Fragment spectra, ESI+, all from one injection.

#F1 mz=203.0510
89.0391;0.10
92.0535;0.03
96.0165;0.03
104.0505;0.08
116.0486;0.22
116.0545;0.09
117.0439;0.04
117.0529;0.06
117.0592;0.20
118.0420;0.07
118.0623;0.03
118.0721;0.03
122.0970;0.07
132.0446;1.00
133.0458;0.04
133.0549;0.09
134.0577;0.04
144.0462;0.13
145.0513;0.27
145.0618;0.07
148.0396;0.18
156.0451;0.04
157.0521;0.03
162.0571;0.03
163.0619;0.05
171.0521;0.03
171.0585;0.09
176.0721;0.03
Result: Likely calcium adduct ion: CaC9H11N2O+. Observed at 251 s.

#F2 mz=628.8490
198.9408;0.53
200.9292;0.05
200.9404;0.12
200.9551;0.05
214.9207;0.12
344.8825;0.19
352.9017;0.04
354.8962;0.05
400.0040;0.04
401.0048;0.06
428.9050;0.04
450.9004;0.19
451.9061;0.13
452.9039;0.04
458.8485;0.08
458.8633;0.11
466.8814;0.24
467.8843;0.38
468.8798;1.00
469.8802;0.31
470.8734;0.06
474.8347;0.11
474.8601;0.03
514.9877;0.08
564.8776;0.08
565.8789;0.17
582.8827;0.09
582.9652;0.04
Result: Reads as inorganic or metal-containing ion. Observed at 23 s.

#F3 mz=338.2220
83.0859;0.13 (C6H11+)
84.0468;0.09
86.1020;0.07
100.1134;1.00 (C6H14N+)
116.0507;0.10 (C8H6N+)
120.0511;0.08
124.0911;0.07
127.0882;0.16 (C6H11N2O+)
133.0526;0.16
133.0596;0.17
144.0801;0.10 (C10H10N+)
145.0466;0.09
145.0533;0.19
146.0592;0.10 (C9H8NO+)
147.0686;0.15
149.0212;0.15
161.0490;0.87
173.0950;0.19
176.0725;0.77
176.0826;0.16 (C9H10N3O+)
177.0869;0.14
184.0771;0.07 (C12H10NO+)
195.0465;0.07
196.0925;0.07
209.0575;0.08
233.1002;0.08
293.1309;0.07
293.1583;0.08
Result: Tentative composition C21H28N3O+. Observed at 170 s.
Candidates for C21H27N3O [M+H]+, with the chance of each: Metodesnitazene, CCN(CC)CCn1c(Cc2ccc(OC)cc2)nc2ccccc21: 0.50 | none of these: 0.50

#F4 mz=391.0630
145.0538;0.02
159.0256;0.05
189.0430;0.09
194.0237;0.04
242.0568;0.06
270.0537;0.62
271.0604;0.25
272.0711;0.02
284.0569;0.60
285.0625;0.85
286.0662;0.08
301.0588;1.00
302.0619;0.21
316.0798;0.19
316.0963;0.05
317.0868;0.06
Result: Reads as metal adduct ion. Observed at 304 s.

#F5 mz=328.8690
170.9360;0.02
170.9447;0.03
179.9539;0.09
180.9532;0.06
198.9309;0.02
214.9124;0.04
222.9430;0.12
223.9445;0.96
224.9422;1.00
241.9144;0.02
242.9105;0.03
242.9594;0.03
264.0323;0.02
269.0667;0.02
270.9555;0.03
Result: Reads as inorganic or metal-containing ion. Observed at 23 s.

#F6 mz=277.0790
84.0803;1.00 (C5H10N+)
85.0662;0.18 (C5H9O+)
103.0544;0.17
121.0814;0.12
126.0681;0.23
127.0723;0.17
130.0279;0.28
148.0423;0.60
150.0509;0.12 (C6H7F3N+)
153.0438;0.12
160.0383;0.90
160.0489;0.32
161.0382;0.14 (C10H6FO+)
186.0528;0.15 (C9H7F3N+ loss of C2H5NO3)
187.0844;0.12
187.0955;0.16
193.1306;0.12
196.0780;0.17
202.1022;0.12
203.0798;0.44 (C9H10F3N2+ loss of C2H2O3)
203.0985;0.12
214.0905;0.19
218.1473;0.13
230.0897;0.14
231.0807;0.98
232.1077;0.25
259.1204;0.78
260.1155;0.18
Result: Tentatively Flutamide, CC(C)C(=O)Nc1ccc([N+](=O)[O-])c(C(F)(F)F)c1 (C11H11F3N2O3, [M+H]+). Observed at 170 s.

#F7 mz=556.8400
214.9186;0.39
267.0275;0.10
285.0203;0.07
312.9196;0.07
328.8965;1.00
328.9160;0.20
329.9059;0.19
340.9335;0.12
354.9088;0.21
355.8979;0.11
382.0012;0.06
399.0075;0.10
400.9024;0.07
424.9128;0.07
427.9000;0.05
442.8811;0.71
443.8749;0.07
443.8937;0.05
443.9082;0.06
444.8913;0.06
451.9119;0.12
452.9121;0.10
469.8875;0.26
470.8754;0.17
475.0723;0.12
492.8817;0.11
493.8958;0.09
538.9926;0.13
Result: Reads as inorganic or metal-containing ion. Observed at 23 s.

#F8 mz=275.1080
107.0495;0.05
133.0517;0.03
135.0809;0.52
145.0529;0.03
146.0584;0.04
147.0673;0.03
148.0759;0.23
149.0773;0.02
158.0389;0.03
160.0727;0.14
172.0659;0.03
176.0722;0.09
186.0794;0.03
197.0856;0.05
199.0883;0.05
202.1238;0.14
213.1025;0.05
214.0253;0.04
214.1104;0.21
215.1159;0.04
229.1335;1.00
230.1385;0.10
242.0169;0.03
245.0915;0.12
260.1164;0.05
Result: Likely calcium adduct ion: CaC13H19N2O2+. Observed at 255 s.

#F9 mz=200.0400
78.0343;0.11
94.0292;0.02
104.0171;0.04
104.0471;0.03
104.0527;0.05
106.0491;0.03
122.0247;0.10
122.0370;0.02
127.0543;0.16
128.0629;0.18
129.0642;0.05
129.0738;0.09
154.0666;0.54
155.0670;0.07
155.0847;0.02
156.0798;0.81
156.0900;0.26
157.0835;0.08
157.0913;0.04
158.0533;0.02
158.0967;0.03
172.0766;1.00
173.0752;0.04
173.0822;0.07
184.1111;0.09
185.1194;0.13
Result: Likely calcium adduct ion: CaC5H12N4S+. Observed at 278 s.

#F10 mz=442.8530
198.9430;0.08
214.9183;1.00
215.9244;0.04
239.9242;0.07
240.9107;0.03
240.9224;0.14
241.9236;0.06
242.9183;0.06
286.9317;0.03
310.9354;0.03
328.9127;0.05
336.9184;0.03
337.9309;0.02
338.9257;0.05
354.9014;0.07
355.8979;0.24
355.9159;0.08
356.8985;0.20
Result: Reads as inorganic or metal-containing ion. Observed at 22 s.

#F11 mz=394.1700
84.0423;0.02
86.0982;0.05
91.0547;0.02
120.0812;1.00 (C8H10N+)
121.0844;0.05
130.0647;0.16 (C9H8N+)
130.0717;0.05
132.1053;0.02
135.1193;0.02
172.0748;0.05 (C11H10NO+)
172.0873;0.03
175.0866;0.45 (C10H11N2O+)
176.0932;0.04
190.0828;0.04
190.0908;0.08
191.0899;0.03
217.0965;0.14 (C12H13N2O2+)
218.0812;0.02
218.0929;0.07 (C11H12N3O2+)
235.1087;0.85 (C12H15N2O3+)
236.1085;0.04
236.1206;0.03
237.9939;0.02
238.0072;0.03
267.9924;0.03
Result: Tentative composition C17H24N5O6+. Observed at 246 s.

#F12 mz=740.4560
87.0455;0.03
89.0597;0.29 (C4H9O2+)
90.0626;0.03
131.0698;0.08 (C6H11O3+)
133.0866;1.00 (C6H13O3+)
147.0830;0.02
161.1291;0.03
175.1029;0.09
177.1106;0.47 (C8H17O4+)
177.1216;0.06
219.1220;0.05 (C10H19O5+)
219.1346;0.02
221.1410;0.17
265.1585;0.03
265.1682;0.09
265.1789;0.03
309.1898;0.07 (C14H29O7+)
353.2193;0.05
353.2428;0.03
397.2504;0.03
415.2187;0.04
415.2400;0.03
529.3215;0.03
617.3942;0.03
679.4299;0.05
723.4399;0.56 (C32H67O17+ loss of NH3)
724.4445;0.23
740.4609;0.36 (C32H70NO17+ precursor)
Result: Tentatively HO-PEG16-OH, OCCOCCOCCOCCOCCOCCOCCOCCOCCOCCOCCOCCOCCOCCOCCOCCO (C32H66O17, [M+NH4]+). Likely class: Organooxygen compounds. Observed at 294 s.
Candidates for C32H66O17 [M+NH4]+, with the chance of each: HO-PEG16-OH, OCCOCCOCCOCCOCCOCCOCCOCCOCCOCCOCCOCCOCCOCCOCCOCCO: 0.67 | none of these: 0.33

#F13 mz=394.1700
86.1004;0.05
91.0548;0.03
103.0550;0.03
120.0811;1.00 (C8H10N+)
121.0833;0.04
130.0650;0.12 (C9H8N+)
130.0762;0.02
132.1004;0.02
144.0849;0.04
172.0763;0.06 (C11H10NO+)
173.0835;0.03
175.0878;0.40 (C10H11N2O+)
190.0892;0.13
217.0957;0.10
218.0812;0.03
235.1077;0.90 (C12H15N2O3+)
236.1089;0.08
236.1185;0.03
238.0025;0.03
Result: Tentative composition C17H24N5O6+. Observed at 246 s.

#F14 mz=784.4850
87.0417;0.06
87.0471;0.02
89.0607;0.25 (C4H9O2+ from *CCOCCO)
131.0686;0.06
131.0740;0.03
133.0865;0.85 (C6H13O3+ from *CCOCCOCCO)
134.0907;0.03
175.0958;0.05 (C8H15O4+)
177.1127;0.41 (C8H17O4+ from *CCOCCOCCOCCO)
178.1146;0.04
219.1244;0.03
221.1432;0.14
265.1610;0.06 (C19H21O+)
265.1742;0.04
309.1819;0.03
335.1854;0.02
353.2158;0.05 (C16H33O8+ from *CCOCCOCCOCCOCCOCCOCCOCCO)
397.2509;0.04
441.2739;0.05
485.2951;0.02
679.4145;0.02
723.4564;0.03
767.4647;1.00 (C34H71O18+ loss of NH3)
768.4697;0.31
784.4926;0.81 (C34H74NO18+ precursor)
Result: [M+NH4]+ of C34H70O18, probably HO-PEG17-OH, OCCOCCOCCOCCOCCOCCOCCOCCOCCOCCOCCOCCOCCOCCOCCOCCOCCO. Likely class: Organooxygen compounds. Observed at 302 s.
Candidates for C34H70O18 [M+NH4]+, with the chance of each: HO-PEG17-OH, OCCOCCOCCOCCOCCOCCOCCOCCOCCOCCOCCOCCOCCOCCOCCOCCOCCO: 0.79 | none of these: 0.21

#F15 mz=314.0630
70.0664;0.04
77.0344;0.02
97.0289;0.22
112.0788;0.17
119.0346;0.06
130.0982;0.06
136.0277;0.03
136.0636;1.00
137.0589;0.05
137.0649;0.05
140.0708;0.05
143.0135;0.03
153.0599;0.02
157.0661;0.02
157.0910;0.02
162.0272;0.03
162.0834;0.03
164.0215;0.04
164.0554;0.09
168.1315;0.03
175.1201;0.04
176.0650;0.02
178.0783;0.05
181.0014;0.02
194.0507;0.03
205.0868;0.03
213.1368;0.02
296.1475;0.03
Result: Tentative composition C10H13N5O5P+. Observed at 91 s.

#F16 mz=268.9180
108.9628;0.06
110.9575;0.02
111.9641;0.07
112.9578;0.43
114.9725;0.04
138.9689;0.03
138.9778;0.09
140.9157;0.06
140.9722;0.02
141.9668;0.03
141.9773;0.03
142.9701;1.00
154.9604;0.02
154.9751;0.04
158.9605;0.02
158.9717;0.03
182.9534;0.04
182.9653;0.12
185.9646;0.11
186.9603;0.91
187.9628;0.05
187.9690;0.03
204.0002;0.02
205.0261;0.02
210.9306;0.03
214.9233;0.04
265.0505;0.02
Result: Reads as inorganic or metal-containing ion. Observed at 23 s.

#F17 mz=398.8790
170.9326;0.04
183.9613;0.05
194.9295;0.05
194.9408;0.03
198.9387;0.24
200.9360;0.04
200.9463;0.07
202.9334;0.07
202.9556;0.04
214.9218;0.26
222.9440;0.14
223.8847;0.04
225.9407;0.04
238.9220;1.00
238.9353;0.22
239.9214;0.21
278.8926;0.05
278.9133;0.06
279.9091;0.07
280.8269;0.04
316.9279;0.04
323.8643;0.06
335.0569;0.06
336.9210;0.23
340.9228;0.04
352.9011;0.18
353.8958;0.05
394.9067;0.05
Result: Reads as inorganic or metal-containing ion. Observed at 22 s.

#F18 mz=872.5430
87.0443;0.02
89.0557;0.03
89.0650;0.08
131.0724;0.04
133.0859;0.22 (C6H13O3+)
175.1052;0.02
177.1140;0.09
178.1129;0.02
221.1487;0.02
265.1711;0.03
307.1737;0.02
309.1898;0.05 (C14H29O7+)
353.2106;0.02 (C23H29O3+)
397.2440;0.04 (C18H37O9+)
415.2743;0.01
441.2697;0.04 (C20H41O10+)
519.2209;0.02
529.3143;0.02
591.3579;0.01
593.2110;0.02
617.3878;0.02
705.4302;0.02
766.8419;0.02
811.4962;0.02 (C36H75O19+ loss of C2H7NO)
839.3690;0.02
855.5147;0.50 (C38H79O20+ loss of NH3)
856.5229;0.19
872.5441;1.00 (C38H82NO20+ precursor)
Result: Tentative composition C38H82NO20+. Observed at 315 s.
Candidates for C38H78O20 [M+NH4]+, with the chance of each: OCCOCCOCCOCCOCCOCCOCCOCCOCCOCCOCCOCCOCCOCCOCCOCCOCCOCCOCCO: 0.41 | none of these: 0.59

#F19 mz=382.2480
70.0631;0.10
83.0836;0.06
86.0985;0.05
91.0566;0.15
100.1128;1.00 (C6H14N+)
110.0658;0.16
110.0750;0.56
129.1010;0.05
130.0888;0.18
136.0782;0.08
145.0705;0.07 (C4H9N4O2+)
156.0730;0.04
166.0623;0.13
178.1327;0.08 (C10H16N3+)
193.0520;0.05
213.1333;0.04 (C9H17N4O2+)
220.1296;0.05 (C8H18N3O4+)
223.1052;0.06
223.1546;0.27 (C11H19N4O+)
223.1661;0.05 (C9H23N2O4+)
234.1263;0.14
235.1214;0.06 (C16H15N2+)
251.1554;0.25 (C17H19N2+)
263.0710;0.07
269.1572;0.19
274.1395;0.04
355.1252;0.04
368.0912;0.04
Result: Tentative composition C18H32N5O4+. This spectrum alone may not be enough to confirm it. Observed at 189 s.

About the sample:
Source given for the study: cover crops
Preparation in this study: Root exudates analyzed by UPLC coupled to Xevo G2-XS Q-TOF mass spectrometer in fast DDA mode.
Run details: material: root exudate
Dataset: CoverCrop RootExudates LCMS/MS DDA
Accession: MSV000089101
